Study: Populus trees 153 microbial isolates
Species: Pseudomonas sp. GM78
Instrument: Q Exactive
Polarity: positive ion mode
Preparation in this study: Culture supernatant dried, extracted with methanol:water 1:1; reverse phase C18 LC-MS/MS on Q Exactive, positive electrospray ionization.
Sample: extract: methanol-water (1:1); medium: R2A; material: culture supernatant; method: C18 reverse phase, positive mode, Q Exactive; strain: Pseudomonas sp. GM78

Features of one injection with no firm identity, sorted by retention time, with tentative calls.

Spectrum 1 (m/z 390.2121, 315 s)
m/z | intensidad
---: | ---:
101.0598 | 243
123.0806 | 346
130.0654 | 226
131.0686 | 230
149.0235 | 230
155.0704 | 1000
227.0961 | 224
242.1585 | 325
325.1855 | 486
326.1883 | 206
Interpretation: Best ion formula, uncertain: C18H32NO8+.
Peak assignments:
  101.0598 C5H9O2+
  123.0806 C8H11O+
  149.0235 C8H5O3+
  155.0704 C8H11O3+
  325.1855 C14H29O8+ (C4H3N lost)

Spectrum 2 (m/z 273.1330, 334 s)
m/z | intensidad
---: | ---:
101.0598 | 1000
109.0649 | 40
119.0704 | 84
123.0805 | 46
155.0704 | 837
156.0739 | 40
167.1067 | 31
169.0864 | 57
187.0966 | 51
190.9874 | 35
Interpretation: Ion C13H21O6+, likely [M+H]+ of C13H20O6; structure open.
Peak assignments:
  101.0598 C5H9O2+ (C8H12O4 lost)
  119.0704 C5H11O3+ (C8H10O3 lost)
  123.0805 C8H11O+ (C5H10O5 lost)
  155.0704 C8H11O3+ (C5H10O3 lost)
  169.0864 C9H13O3+ (C4H8O3 lost)
  187.0966 C9H15O4+ (C4H6O2 lost)

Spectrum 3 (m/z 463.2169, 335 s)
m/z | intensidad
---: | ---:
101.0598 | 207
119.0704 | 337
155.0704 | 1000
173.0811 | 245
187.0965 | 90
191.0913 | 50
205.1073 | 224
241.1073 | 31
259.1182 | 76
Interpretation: Ion C21H35O11+, likely [M+H]+ of C21H34O11; structure open. Likely class: Carboxylic acids and derivatives.
Peak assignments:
  101.0598 C5H9O2+
  119.0704 C5H11O3+
  155.0704 C8H11O3+
  173.0811 C8H13O4+
  187.0965 C9H15O4+
  191.0913 C8H15O5+
  205.1073 C9H17O5+
  259.1182 C12H19O6+

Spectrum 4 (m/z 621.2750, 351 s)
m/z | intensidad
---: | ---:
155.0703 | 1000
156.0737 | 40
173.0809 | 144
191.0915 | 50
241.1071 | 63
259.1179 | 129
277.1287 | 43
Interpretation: Tentatively CC(O)CC(=O)OC(C)CC(=O)OC(C)CC(=O)OC(C)CC(=O)OC(C)CC(=O)OC(C)CC(=O)OC(C)CC(=O)O (C28H44O15, [M+H]+). Likely class: Carboxylic acids and derivatives.
Peak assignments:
  155.0703 C8H11O3+
  173.0809 C8H13O4+
  191.0915 C8H15O5+
  241.1071 C12H17O5+
  259.1179 C12H19O6+
  277.1287 C12H21O7+
Ranked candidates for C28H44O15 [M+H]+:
  CC(O)CC(=O)OC(C)CC(=O)OC(C)CC(=O)OC(C)CC(=O)OC(C)CC(=O)OC(C)CC(=O)OC(C)CC(=O)O (63%)
  other (37%)

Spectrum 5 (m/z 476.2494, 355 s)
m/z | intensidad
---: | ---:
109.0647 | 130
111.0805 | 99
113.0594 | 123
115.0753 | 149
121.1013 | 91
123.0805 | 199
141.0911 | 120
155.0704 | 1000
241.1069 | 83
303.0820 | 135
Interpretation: Best ion formula, uncertain: C22H38NO10+.
Peak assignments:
  109.0647 C7H9O+
  111.0805 C7H11O+
  113.0594 C6H9O2+
  115.0753 C6H11O2+
  121.1013 C9H13+
  123.0805 C8H11O+
  141.0911 C8H13O2+
  155.0704 C8H11O3+
  241.1069 C12H17O5+

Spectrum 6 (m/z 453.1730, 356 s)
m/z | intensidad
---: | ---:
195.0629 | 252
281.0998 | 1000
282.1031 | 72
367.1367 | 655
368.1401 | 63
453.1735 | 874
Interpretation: [M+Na]+ of C20H30O10; a weak lead is CC1CC(=O)OC(C)CC(=O)OC(C)CC(=O)OC(C)CC(=O)OC(C)CC(=O)O1 or something close to it. Likely class: Carboxylic acids and derivatives.
Peak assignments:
  195.0629 C8H12NaO4+
  281.0998 C12H18NaO6+ (C8H12O4 lost)
  367.1367 C16H24NaO8+ (C4H6O2 lost)
  453.1735 C20H30NaO10+ (precursor)
Ranked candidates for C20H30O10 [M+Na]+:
  CC1CC(=O)OC(C)CC(=O)OC(C)CC(=O)OC(C)CC(=O)OC(C)CC(=O)O1 (32%)
  CCC1OC(=O)C(CC)OC(=O)C(CC)OC(=O)C(CC)OC(=O)C(CC)OC1=O (4%)
  other (64%)

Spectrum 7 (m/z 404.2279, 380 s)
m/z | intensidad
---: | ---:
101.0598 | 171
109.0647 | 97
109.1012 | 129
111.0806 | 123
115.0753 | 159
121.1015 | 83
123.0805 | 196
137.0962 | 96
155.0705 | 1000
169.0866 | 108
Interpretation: Best ion formula, uncertain: C19H34NO8+.
Peak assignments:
  101.0598 C5H9O2+
  109.0647 C7H9O+
  109.1012 C8H13+
  111.0806 C7H11O+
  115.0753 C6H11O2+
  121.1015 C9H13+
  123.0805 C8H11O+
  137.0962 C9H13O+
  155.0705 C8H11O3+
  169.0866 C9H13O3+
Ranked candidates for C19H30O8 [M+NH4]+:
  CC1=CC(=O)CC(C)(C)C1C=CC(CO)OC1OC(CO)C(O)C(O)C1O (16%)
  Apocynoside I, CC(O)C=CC1C(COC2OC(CO)C(O)C(O)C2O)=CC(=O)CC1(C)C (5%)
  other (79%)

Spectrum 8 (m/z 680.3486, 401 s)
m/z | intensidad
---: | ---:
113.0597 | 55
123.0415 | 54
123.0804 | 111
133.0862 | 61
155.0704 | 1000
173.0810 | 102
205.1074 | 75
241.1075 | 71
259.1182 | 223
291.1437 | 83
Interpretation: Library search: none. No confident formula. Fragments with one fitting formula: 173.0810 C8H13O4+, 155.0704 C8H11O3+, 133.0862 C6H13O3+, 123.0804 C8H11O+, 113.0597 C6H9O2+.

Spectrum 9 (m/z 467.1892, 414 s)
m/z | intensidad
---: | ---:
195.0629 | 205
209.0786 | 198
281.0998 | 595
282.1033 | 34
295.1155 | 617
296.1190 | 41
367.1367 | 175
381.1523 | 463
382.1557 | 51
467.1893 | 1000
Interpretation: Ion C21H32NaO10+, likely [M+Na]+ of C21H32O10; structure open.
Peak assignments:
  195.0629 C8H12NaO4+
  209.0786 C9H14NaO4+
  281.0998 C12H18NaO6+ (C9H14O4 lost)
  295.1155 C13H20NaO6+ (C8H12O4 lost)
  367.1367 C16H24NaO8+ (C5H8O2 lost)
  381.1523 C17H26NaO8+ (C4H6O2 lost)
  467.1893 C21H32NaO10+ (precursor)
Ranked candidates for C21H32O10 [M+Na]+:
  CC1CCC(=O)OC(C)CC(=O)OC(C)CC(=O)OC(C)CC(=O)OC(C)CC(=O)O1 (in silico) (19%)
  other (81%)

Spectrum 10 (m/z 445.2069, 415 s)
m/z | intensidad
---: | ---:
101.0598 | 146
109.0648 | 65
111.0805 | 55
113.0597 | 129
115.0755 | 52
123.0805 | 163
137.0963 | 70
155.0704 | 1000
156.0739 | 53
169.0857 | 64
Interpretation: Ion C21H33O10+, likely [M+H]+ of C21H32O10; structure open. This ion alone may not settle the call.
Peak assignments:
  101.0598 C5H9O2+
  109.0648 C7H9O+
  111.0805 C7H11O+
  113.0597 C6H9O2+
  115.0755 C6H11O2+
  123.0805 C8H11O+
  137.0963 C9H13O+
  155.0704 C8H11O3+
  169.0857 C9H13O3+
